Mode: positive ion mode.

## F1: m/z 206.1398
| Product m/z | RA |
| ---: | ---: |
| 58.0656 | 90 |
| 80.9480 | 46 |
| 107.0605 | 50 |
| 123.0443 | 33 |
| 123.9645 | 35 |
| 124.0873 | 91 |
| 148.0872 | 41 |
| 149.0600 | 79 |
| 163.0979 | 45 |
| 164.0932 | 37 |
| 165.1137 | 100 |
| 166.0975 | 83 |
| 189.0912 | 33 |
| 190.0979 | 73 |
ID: Ion formula probably C10H16N5+. Confidence 0.78. RT 8.2 min.
Assigned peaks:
165.1137 C8H13N4+ (loss of C2H3N)
164.0932 C7H10N5+ (loss of C3H6)
163.0979 C8H11N4+ (loss of C2H5N)
148.0872 C8H10N3+ (loss of C2H6N2)
124.0873 C6H10N3+ (loss of C4H6N2)
107.0605 C6H7N2+ (loss of C4H9N3)
58.0656 C3H8N+ (loss of C7H8N4)

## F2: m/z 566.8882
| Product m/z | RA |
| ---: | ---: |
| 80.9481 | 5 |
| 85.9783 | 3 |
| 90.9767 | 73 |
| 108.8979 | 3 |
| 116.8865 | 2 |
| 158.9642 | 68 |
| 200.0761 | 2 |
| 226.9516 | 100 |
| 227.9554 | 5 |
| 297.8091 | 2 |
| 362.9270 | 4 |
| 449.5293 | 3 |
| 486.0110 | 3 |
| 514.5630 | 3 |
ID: Reads as inorganic or metal-containing ion. Confidence 0.80. RT 8.3 min.

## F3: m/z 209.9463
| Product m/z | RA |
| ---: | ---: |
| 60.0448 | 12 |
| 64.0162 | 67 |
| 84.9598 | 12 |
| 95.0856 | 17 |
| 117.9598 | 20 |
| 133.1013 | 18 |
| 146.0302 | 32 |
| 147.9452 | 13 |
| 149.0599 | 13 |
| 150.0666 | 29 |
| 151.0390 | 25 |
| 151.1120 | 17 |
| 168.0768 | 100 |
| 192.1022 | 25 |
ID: Unassigned. RT 8.3 min.

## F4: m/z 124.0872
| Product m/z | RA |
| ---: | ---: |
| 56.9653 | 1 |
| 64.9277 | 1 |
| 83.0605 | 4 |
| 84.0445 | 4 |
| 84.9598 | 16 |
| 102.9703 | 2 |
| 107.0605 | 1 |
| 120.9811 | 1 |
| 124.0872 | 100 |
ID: The ion is C6H10N3+. A better scan would help confirm this. RT 8.3 min.

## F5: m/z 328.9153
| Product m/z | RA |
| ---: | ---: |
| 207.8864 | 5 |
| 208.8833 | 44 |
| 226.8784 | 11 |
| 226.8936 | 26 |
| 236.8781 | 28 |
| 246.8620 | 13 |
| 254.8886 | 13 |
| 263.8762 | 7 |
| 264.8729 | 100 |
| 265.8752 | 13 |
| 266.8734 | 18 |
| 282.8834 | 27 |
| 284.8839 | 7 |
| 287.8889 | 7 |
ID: Reads as inorganic or metal-containing ion. Confidence 0.80. RT 8.3 min.

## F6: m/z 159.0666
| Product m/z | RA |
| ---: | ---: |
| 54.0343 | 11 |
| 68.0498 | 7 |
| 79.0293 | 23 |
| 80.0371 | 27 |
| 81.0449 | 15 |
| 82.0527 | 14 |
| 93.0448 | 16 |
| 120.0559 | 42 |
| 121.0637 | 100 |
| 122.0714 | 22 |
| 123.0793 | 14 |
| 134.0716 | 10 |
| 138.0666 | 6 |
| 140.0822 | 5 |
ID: Ion formula probably C8H7N4+. This spectrum alone may not be enough to confirm it. RT 8.2 min.

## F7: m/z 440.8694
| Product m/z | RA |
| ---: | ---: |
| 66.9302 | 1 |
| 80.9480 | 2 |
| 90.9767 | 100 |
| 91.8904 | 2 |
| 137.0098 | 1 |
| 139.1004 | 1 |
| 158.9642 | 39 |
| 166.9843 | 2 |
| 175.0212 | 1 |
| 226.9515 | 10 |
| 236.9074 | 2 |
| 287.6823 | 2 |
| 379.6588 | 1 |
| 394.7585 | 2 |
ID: Reads as inorganic or metal-containing ion. Confidence 0.80. RT 8.3 min.

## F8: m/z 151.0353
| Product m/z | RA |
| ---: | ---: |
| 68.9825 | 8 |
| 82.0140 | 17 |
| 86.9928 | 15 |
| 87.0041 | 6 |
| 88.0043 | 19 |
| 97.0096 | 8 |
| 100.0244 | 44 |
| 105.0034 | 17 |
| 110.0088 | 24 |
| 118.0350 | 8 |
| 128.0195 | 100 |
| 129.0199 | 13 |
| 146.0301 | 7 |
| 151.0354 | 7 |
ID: Probably not a sample metabolite as such: magnesium adduct ion, MgC5H7N2O2+. Confidence 0.79. RT 8.4 min.

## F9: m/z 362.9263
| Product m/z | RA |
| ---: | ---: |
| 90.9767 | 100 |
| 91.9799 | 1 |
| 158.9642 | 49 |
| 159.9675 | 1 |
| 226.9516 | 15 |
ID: Probably not a sample metabolite as such: salt cluster ion, C5H5O10Na6+. Confidence 0.94. RT 8.3 min.

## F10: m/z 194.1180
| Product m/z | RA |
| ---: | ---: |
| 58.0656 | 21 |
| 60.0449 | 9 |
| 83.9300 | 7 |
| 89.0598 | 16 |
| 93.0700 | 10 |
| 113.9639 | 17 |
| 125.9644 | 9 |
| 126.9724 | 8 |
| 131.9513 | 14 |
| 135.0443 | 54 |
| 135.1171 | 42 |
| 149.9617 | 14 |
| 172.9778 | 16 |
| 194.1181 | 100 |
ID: Ion formula probably C11H16NO2+. Confidence 0.80. RT 8.3 min.
Assigned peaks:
194.1181 C11H16NO2+ (precursor)
135.1171 C10H15+ (loss of CHNO2)
135.0443 C8H7O2+ (loss of C3H9N)
93.0700 C7H9+ (loss of C4H7NO2)
60.0449 C2H6NO+ (loss of C9H10O)
58.0656 C3H8N+ (loss of C8H8O2)
Chance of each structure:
(3-carboxyphenyl)methyl-trimethylazanium, C[N+](C)(C)Cc1cccc(C(=O)O)c1 as [M]+ 30%
(4-carboxyphenyl)methyl-trimethylazanium, C[N+](C)(C)Cc1ccc(C(=O)O)cc1 as [M]+ 17%
1,3-Benzodioxolylbutanamine, CCC(N)Cc1ccc2c(c1)OCO2 as [M+H]+ 7%
not listed 46%

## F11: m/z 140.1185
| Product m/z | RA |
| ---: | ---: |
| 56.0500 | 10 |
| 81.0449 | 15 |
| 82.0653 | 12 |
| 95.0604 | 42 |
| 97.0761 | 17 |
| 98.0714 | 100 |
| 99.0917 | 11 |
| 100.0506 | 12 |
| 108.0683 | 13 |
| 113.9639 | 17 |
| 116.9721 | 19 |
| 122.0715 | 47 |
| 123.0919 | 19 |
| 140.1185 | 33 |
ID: Ion C7H14N3+, likely [M+H]+ of C7H13N3; structure open. Confidence 0.87. RT 8.2 min.
Assigned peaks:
140.1185 C7H14N3+ (precursor)
123.0919 C7H11N2+ (loss of NH3)
108.0683 C6H8N2+•
99.0917 C5H11N2+ (loss of C2H3N)
98.0714 C4H8N3+ (loss of C3H6)
97.0761 C5H9N2+ (loss of C2H5N)
95.0604 C5H7N2+ (loss of C2H7N)
82.0653 C5H8N+ (loss of C2H6N2)
81.0449 C4H5N2+ (loss of C3H9N)
56.0500 C3H6N+ (loss of C4H8N2)

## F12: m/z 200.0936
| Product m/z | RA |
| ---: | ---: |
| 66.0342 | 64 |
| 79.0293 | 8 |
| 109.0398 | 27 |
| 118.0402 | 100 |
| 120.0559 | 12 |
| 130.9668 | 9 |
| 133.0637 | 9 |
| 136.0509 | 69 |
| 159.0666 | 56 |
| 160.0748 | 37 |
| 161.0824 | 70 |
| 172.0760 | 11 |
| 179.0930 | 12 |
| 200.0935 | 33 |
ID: Ion formula probably C10H10N5+. This spectrum alone may not be enough to confirm it. Confidence 0.84. RT 8.2 min.
Assigned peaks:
200.0935 C10H10N5+ (precursor)
161.0824 C8H9N4+ (loss of C2HN)
160.0748 C8H8N4+•
159.0666 C8H7N4+ (loss of C2H3N)
120.0559 C6H6N3+ (loss of C4H4N2)
118.0402 C6H4N3+ (loss of C4H6N2)
79.0293 C4H3N2+ (loss of C6H7N3)
66.0342 C4H4N+ (loss of C6H6N4)

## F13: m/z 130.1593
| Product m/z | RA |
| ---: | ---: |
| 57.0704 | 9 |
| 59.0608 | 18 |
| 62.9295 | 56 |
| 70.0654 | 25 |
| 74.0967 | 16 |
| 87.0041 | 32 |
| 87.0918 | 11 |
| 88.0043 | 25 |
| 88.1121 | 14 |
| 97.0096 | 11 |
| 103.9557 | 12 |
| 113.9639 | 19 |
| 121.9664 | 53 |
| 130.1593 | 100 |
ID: Ion formula probably C8H20N+. Much of the strong signal is not assigned to this ion. RT 8.3 min.

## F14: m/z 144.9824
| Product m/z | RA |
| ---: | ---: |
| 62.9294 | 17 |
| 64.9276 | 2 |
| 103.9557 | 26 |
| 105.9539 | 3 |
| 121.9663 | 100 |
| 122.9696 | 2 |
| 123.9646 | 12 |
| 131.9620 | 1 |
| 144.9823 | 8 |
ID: Reads as inorganic or metal-containing ion. Confidence 0.80. RT 8.2 min.

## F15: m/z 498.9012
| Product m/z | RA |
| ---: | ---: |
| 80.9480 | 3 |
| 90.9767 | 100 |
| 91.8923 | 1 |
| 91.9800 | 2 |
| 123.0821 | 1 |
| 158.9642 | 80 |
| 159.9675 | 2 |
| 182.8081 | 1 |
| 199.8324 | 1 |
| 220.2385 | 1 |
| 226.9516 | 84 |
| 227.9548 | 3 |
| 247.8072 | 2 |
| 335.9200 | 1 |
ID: Probably not a sample metabolite as such: salt cluster ion, C7H3O10F6Na6+. Confidence 0.96. RT 8.3 min.

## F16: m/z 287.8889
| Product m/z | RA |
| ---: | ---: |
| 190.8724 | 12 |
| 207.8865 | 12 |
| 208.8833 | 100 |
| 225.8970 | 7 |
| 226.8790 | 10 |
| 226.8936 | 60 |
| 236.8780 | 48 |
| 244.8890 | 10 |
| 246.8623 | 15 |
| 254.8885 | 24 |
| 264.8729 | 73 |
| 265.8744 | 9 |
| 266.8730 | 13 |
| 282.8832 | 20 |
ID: Reads as inorganic or metal-containing ion. Confidence 0.80. RT 8.3 min.

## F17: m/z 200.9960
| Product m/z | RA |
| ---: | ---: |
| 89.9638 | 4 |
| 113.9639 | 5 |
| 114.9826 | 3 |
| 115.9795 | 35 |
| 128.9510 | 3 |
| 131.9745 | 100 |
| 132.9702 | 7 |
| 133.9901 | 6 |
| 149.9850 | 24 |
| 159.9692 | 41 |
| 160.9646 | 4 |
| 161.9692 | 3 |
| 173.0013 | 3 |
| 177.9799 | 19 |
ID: Reads as inorganic or metal-containing ion. Confidence 0.80. RT 8.4 min.

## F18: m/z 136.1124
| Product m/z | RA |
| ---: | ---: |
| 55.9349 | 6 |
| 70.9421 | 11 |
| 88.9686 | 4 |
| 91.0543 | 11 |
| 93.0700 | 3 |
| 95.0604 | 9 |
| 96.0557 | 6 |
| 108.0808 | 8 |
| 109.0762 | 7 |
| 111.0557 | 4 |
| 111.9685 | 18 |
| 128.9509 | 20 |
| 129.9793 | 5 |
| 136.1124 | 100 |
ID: Ion formula probably C9H14N+. RT 8.3 min.

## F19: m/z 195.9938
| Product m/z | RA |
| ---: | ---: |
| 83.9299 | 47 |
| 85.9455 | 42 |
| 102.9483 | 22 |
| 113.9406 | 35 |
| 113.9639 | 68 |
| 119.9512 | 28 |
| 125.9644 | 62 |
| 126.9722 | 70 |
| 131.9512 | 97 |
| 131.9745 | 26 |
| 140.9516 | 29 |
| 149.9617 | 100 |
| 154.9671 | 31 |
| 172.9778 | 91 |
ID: Reads as inorganic or metal-containing ion. Confidence 0.80. RT 8.4 min.

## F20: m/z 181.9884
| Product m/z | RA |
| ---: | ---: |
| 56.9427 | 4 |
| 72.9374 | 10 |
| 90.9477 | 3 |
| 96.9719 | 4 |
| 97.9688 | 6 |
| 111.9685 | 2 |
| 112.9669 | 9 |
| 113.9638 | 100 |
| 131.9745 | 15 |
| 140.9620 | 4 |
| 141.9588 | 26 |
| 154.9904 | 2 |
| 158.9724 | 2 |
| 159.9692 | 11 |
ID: Reads as inorganic or metal-containing ion. Confidence 0.80. RT 8.4 min.

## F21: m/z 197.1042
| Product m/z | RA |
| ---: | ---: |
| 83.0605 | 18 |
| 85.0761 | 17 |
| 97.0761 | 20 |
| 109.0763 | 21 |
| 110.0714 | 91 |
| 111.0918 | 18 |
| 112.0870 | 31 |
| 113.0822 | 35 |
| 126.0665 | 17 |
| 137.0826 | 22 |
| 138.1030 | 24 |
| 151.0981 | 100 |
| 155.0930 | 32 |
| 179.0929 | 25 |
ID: Ion formula probably C8H13N4O2+. Confidence 0.88. RT 8.2 min.
Assigned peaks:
179.0929 C8H11N4O+ (loss of H2O)
155.0930 C6H11N4O+ (loss of C2H2O)
151.0981 C7H11N4+ (loss of CH2O2)
138.1030 C7H12N3+ (loss of CHNO2)
137.0826 C6H9N4+ (loss of C2H4O2)
126.0665 C5H8N3O+ (loss of C3H5NO)
113.0822 C4H9N4+ (loss of C4H4O2)
112.0870 C5H10N3+ (loss of C3H3NO2)
111.0918 C6H11N2+ (loss of C2H2N2O2)
110.0714 C5H8N3+ (loss of C3H5NO2)
109.0763 C6H9N2+ (loss of C2H4N2O2)
97.0761 C5H9N2+ (loss of C3H4N2O2)
85.0761 C4H9N2+ (loss of C4H4N2O2)
83.0605 C4H7N2+ (loss of C4H6N2O2)

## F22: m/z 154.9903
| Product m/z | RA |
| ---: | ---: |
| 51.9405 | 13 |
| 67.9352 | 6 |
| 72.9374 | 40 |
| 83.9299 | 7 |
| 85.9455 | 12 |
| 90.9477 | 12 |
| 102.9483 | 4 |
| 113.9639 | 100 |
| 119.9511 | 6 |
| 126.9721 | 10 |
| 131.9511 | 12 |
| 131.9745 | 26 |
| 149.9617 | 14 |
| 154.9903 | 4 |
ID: Reads as inorganic or metal-containing ion. Confidence 0.80. RT 8.4 min.

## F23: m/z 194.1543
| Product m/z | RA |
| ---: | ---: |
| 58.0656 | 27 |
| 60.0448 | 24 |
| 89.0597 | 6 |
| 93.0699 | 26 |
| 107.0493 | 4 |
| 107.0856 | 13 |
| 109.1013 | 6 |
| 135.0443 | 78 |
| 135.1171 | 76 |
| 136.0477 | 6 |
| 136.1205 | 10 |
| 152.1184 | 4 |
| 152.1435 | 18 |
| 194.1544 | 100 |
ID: Ion C12H20NO+, likely [M+H]+ of C12H19NO; structure open. Confidence 0.85. RT 8.3 min.
Assigned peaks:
194.1544 C12H20NO+ (precursor)
152.1435 C10H18N+ (loss of C2H2O)
135.1171 C10H15+ (loss of C2H5NO)
109.1013 C8H13+ (loss of C4H7NO)
107.0856 C8H11+ (loss of C4H9NO)
107.0493 C7H7O+ (loss of C5H13N)
93.0699 C7H9+ (loss of C5H11NO)
60.0448 C2H6NO+ (loss of C10H14)
58.0656 C3H8N+ (loss of C9H12O)
Chance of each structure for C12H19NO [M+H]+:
N-(1-adamantyl)acetamide, CC(=O)NC12CC3CC(CC(C3)C1)C2 6%
N-(4,7,7-trimethyl-3-bicyclo[4.1.0]hept-4-enyl)acetamide, CC(=O)NC1CC2C(C=C1C)C2(C)C 4%
not listed 90%

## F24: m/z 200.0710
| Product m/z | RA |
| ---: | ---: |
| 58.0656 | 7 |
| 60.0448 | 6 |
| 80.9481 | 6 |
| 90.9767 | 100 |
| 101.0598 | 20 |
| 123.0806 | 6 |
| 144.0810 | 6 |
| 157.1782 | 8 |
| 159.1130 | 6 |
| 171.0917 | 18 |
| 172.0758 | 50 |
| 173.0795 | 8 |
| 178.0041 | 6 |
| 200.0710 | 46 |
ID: Ion formula probably C12H10NO2+. This spectrum alone may not be enough to confirm it. RT 8.3 min.

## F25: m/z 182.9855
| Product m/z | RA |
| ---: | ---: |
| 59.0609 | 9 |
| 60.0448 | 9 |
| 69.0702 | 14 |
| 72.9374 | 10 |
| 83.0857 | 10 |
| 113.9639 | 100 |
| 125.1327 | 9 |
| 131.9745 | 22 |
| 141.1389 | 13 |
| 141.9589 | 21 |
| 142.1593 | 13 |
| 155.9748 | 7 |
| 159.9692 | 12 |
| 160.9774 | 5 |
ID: Reads as inorganic or metal-containing ion. Confidence 0.80. RT 8.3 min.

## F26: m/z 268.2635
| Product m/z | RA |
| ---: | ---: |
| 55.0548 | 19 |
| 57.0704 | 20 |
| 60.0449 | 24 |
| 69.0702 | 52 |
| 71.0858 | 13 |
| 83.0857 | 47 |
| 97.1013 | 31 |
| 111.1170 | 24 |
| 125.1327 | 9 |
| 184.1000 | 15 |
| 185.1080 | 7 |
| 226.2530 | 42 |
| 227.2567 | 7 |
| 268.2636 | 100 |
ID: Ion formula probably C17H34NO+. Confidence 0.88. RT 8.3 min.
Assigned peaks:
268.2636 C17H34NO+ (precursor)
226.2530 C15H32N+ (loss of C2H2O)
125.1327 C9H17+ (loss of C8H17NO)
111.1170 C8H15+ (loss of C9H19NO)
97.1013 C7H13+ (loss of C10H21NO)
83.0857 C6H11+ (loss of C11H23NO)
71.0858 C5H11+ (loss of C12H23NO)
69.0702 C5H9+ (loss of C12H25NO)
60.0449 C2H6NO+
57.0704 C4H9+
55.0548 C4H7+

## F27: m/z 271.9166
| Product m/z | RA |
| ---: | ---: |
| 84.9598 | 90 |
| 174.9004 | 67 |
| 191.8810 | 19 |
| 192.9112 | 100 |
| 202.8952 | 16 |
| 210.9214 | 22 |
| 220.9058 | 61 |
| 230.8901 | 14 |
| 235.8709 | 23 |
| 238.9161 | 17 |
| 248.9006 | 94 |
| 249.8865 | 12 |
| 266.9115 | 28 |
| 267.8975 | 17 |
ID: Reads as inorganic or metal-containing ion. Confidence 0.80. RT 8.4 min.

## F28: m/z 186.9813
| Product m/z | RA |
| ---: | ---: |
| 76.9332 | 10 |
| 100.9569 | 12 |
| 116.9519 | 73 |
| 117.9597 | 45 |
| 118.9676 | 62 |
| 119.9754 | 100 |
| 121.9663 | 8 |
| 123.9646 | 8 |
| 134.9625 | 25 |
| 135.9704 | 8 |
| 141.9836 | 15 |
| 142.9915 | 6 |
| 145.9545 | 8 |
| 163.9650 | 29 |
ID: Reads as inorganic or metal-containing ion. Confidence 0.80. RT 8.3 min.

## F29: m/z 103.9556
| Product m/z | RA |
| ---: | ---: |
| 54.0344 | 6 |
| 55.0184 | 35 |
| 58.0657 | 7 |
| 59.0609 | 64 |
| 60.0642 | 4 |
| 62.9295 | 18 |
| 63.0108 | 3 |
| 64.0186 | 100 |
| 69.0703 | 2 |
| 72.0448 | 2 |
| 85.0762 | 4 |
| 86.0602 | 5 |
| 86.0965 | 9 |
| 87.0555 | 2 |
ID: Unknown. RT 8.2 min.

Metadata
Sample origin: Homo sapiens
Acquired on: Q Exactive
Study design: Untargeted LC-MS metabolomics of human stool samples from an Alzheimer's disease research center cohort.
Material: stool
Dataset: U19 Stanford ADRC Samples
